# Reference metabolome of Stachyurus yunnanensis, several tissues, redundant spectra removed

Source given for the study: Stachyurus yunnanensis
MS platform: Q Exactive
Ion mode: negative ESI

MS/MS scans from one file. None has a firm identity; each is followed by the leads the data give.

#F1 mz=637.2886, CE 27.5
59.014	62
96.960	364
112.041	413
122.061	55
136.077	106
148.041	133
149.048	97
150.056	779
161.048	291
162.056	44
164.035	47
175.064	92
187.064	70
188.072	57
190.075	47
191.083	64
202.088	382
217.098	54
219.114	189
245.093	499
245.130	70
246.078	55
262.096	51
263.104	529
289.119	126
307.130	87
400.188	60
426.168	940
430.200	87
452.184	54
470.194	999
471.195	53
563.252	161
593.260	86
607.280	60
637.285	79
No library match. No formula scored well. By mass alone: 136.077 C8H10NO-, 122.061 C7H8NO-, 112.041 C5H6NO2-, 59.014 C2H3O2-.

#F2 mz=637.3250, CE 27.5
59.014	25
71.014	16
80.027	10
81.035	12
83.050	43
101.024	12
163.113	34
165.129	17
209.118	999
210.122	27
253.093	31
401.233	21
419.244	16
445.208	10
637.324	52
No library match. Formula candidates: C33H49O12-, score 0.21.

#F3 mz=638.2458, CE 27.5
59.014	687	C2H3O2-
62.944	39
71.014	565	C3H3O2-
74.041	39
85.030	50	C4H5O2-
86.937	38
89.025	999	C3H5O3-
101.024	121	C4H5O3-
113.025	94	C5H5O3-
116.929	144
119.035	46	C4H7O4-
125.024	114	C6H5O3-
131.035	177	C5H7O4-
149.046	241	C5H9O5-
151.004	73
153.020	44	C7H5O4-
169.014	67	C7H5O5-
177.054	47
178.028	44
178.999	90
320.274	48
481.310	45
Best ion formula, uncertain: C30H40NO14-.

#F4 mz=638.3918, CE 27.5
59.014	929	C2H3O2-
61.988	999
69.914	222
89.025	331	C3H5O3-
99.046	253	C5H7O2-
125.025	344	C6H5O3-
149.024	316	C8H5O3-
150.033	675	C8H6O3-•
165.055	542	C9H9O3-
195.066	374	C10H11O4-
367.117	281
581.200	501
591.150	366
595.384	568	C33H55O9-
Best ion formula, uncertain: C34H56NO10-.

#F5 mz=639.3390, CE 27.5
59.014	434	C2H3O2-
61.988	136
71.014	263	C3H3O2-
73.029	70	C3H5O2-
83.050	83	C5H7O-
85.030	114	C4H5O2-
87.009	69	C3H3O3-
89.025	149	C3H5O3-
97.066	50	C6H9O-
101.025	174	C4H5O3-
111.082	69	C7H11O-
113.025	106	C5H5O3-
119.035	56	C4H7O4-
125.097	140	C8H13O-
161.045	56	C6H9O5-
171.103	633	C9H15O3-
179.056	61	C6H11O6-
183.139	48	C11H19O2-
209.118	263	C12H17O3-
211.134	287	C12H19O3-
215.144	125	C15H19O-
227.129	56	C12H19O4-
233.155	382	C15H21O2-
235.083	99	C9H15O7-
249.150	330	C15H21O3-
253.094	74	C9H17O8-
331.264	52	C22H35O2-
341.249	47	C23H33O2-
367.226	46
375.254	78	C23H35O4-
385.238	297	C24H33O4-
403.249	535	C24H35O5-
421.260	141	C24H37O6-
621.328	999	C33H49O11-
622.335	92
639.338	516	C33H51O12- precursor
Best ion formula, uncertain: C33H51O12-.

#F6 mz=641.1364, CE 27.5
96.960	11
109.030	11
110.002	14
123.009	15
125.025	18
139.004	30
165.991	32
166.998	25
169.015	21
171.046	12
178.999	53
187.041	16
194.994	18
198.033	12
199.040	22
201.020	14
215.035	26
227.036	17
231.030	15
242.022	34
243.029	50	C13H7O5-
244.038	12
258.018	14
259.024	38
270.017	63
271.025	237
287.020	312
288.028	29
299.019	10
301.000	15
315.015	116
316.023	489	C15H8O8-•
317.029	88	C15H9O8-
479.083	999	C21H19O13-
480.088	23
641.137	196	C27H29O18- precursor
Likely Myricetin 3,3'-digalactoside, O=c1c(OC2OC(CO)C(O)C(O)C2O)c(-c2cc(O)c(O)c(OC3OC(CO)C(O)C(O)C3O)c2)oc2cc(O)cc(O)c12 or a close isomer (C27H30O18, [M-H]-). Likely class: Flavonoids.

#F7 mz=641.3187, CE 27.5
59.014	201	C2H3O2-
61.988	364
71.014	77	C3H3O2-
82.954	46
83.050	42	C5H7O-
85.030	40	C4H5O2-
89.025	47	C3H5O3-
96.960	537
97.029	65	C5H5O2-
101.025	69	C4H5O3-
109.066	233	C7H9O-
113.025	52	C5H5O3-
125.097	34
163.113	129	C11H15O-
169.124	114	C10H17O2-
171.102	56	C9H15O3-
181.124	37
183.140	44	C11H19O2-
197.118	999	C11H17O3-
198.121	31
207.103	608	C12H15O3-
209.118	89	C12H17O3-
211.134	364	C12H19O3-
223.134	37
225.114	426	C12H17O4-
227.128	34
235.082	50	C9H15O7-
253.093	111	C9H17O8-
293.093	36
369.206	77	C23H29O4-
387.218	116	C23H31O5-
405.226	67
443.192	61	C21H31O10-
461.201	117
623.310	298	C32H47O12-
641.319	430	C32H49O13- precursor
Best ion formula, uncertain: C32H49O13-.

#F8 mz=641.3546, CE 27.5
57.034	19
59.014	342	C2H3O2-
71.014	231	C3H3O2-
73.030	53	C3H5O2-
83.014	14
85.030	103	C4H5O2-
87.009	15
87.045	35
89.025	199	C3H5O3-
95.014	18
99.009	18
101.025	127	C4H5O3-
113.025	97	C5H5O3-
113.061	26
119.035	90	C4H7O4-
125.025	29
143.035	24
161.046	71	C6H9O5-
169.015	27
179.057	38
211.113	16
227.144	130	C16H19O-
243.139	16
245.155	39
261.150	62	C16H21O3-
263.165	999	C16H23O3-
264.169	37
275.165	28
277.129	128	C12H21O7-
279.160	15
289.181	31
301.064	15
317.176	16
363.218	70	C21H31O5-
479.303	17
641.355	608	C33H53O12- precursor
Best ion formula, uncertain: C33H53O12-.
Possible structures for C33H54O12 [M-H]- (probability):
- CC(C)(O)CCC(OC1OC(CO)C(O)C(O)C1O)C(C)(O)C1CCC2(O)C3=CC(=O)C4CC(O)C(O)CC4(C)C3CCC12C (0.14)
- CC(C)CCC(O)C(C)(O)C1CCC2(O)C3=CC(=O)C4(O)CC(OC5OC(CO)C(O)C(O)C5O)C(O)CC4(C)C3CCC12C (0.11)
- other (0.75)

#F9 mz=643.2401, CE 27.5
59.014	245	C2H3O2-
71.014	154	C3H3O2-
85.029	32
87.009	10
89.025	261	C3H5O3-
101.025	89	C4H5O3-
113.025	69	C5H5O3-
119.035	101	C4H7O4-
121.030	999	C7H5O2-
122.033	13
125.025	33
131.035	15
143.035	29
149.046	14
161.046	22
169.014	34
179.056	68	C6H11O6-
255.103	13
283.099	30
311.093	109	C18H15O5-
326.116	83
341.140	158	C20H21O5-
Best ion formula, uncertain: C33H39O13-.

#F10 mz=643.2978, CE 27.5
57.034	31
59.014	838	C2H3O2-
61.988	35
69.034	56	C4H5O-
71.014	57	C3H3O2-
71.050	26
73.029	29
85.030	16
89.025	14
96.960	21
101.025	24
103.045	15
113.025	16
119.035	15
121.029	60	C7H5O2-
122.037	39
123.009	31
125.024	48	C6H5O3-
137.025	13
139.113	193	C9H15O-
146.164	13
151.004	21
161.046	68	C6H9O5-
166.063	254	C9H10O3-•
169.014	43	C7H5O5-
181.087	339	C10H13O3-
182.091	16
183.103	999	C10H15O3-
184.106	16
235.082	45	C9H15O7-
238.217	13
347.185	38
417.176	55	C19H29O10-
430.901	15
481.317	63	C27H45O7-
643.302	17	C31H47O14- precursor
Best ion formula, uncertain: C31H47O14-.

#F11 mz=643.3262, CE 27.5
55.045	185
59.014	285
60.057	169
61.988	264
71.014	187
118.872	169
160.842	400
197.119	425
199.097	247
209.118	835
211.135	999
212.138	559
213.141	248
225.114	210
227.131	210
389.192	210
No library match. No formula scored well. By mass alone: 71.014 C3H3O2-, 59.014 C2H3O2-.

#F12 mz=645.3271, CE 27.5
59.014	27	C2H3O2-
61.988	12
71.014	18	C3H3O2-
78.011	8
82.006	8
85.030	7
89.024	10	C3H5O3-
95.014	9	C5H3O2-
96.960	8
97.030	9	C5H5O2-
97.066	19	C6H9O-
101.024	8
107.014	44
111.009	19	C5H3O3-
123.009	63
124.017	127	C6H4O3-•
125.025	209	C6H5O3-
127.004	10	C5H3O4-
136.988	15
137.024	7
139.004	22
140.012	34	C6H4O4-•
141.019	10	C6H5O4-
151.004	29
165.019	27	C8H5O4-
168.006	30	C7H4O5-•
169.014	209	C7H5O5-
170.017	7
180.043	20
195.067	23	C10H11O4-
209.118	8
225.077	24	C11H13O5-
300.999	13
336.103	8
471.202	13	C26H31O8-
645.328	999	C35H49O11- precursor
Ion C35H49O11-, likely [M-H]- of C35H50O11; structure open.

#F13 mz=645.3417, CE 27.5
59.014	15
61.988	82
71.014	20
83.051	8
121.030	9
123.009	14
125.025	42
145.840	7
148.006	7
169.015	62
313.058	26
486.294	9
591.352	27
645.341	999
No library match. No formula scored well. By mass alone: 125.025 C6H5O3-, 83.051 C5H7O-, 71.014 C3H3O2-, 59.014 C2H3O2-.

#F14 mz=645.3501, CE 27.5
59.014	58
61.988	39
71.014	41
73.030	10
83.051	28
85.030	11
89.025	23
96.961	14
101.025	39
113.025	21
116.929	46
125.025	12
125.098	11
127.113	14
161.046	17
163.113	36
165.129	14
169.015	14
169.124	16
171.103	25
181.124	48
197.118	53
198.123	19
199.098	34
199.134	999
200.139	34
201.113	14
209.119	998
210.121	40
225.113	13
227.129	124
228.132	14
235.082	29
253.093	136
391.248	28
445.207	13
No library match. Formula candidates: C32H53O13-, score 0.85; C33H49N4O9-, score 0.09. Under C32H53O13-: peaks explained: 253.093 C9H17O8-, 227.129 C12H19O4-, 209.119 C12H17O3-, 199.134 C11H19O3-, 197.118 C11H17O3-, 181.124 C11H17O2-, 71.014 C3H3O2-, 59.014 C2H3O2-.

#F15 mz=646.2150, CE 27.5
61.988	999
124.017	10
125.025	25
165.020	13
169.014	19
Best ion formula, uncertain: C32H32N5O10-.

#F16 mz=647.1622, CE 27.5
59.014	10
71.014	10
123.009	29
125.025	18
145.030	20
147.045	23
157.030	17
159.045	14
163.040	19
169.015	15
173.025	25
175.040	27
185.025	46
190.027	12
191.035	26
201.019	45
203.035	63	C11H7O4-
213.020	19
217.014	11
219.030	14
229.014	138
231.030	50	C12H7O5-
245.009	22
247.025	13
249.040	38
257.009	115
258.017	36
274.013	12
275.020	464	C13H7O7-
276.023	11
283.997	29
299.991	21
300.999	999
302.004	29
647.162	536	C30H31O16- precursor
Best ion formula, uncertain: C30H31O16-.
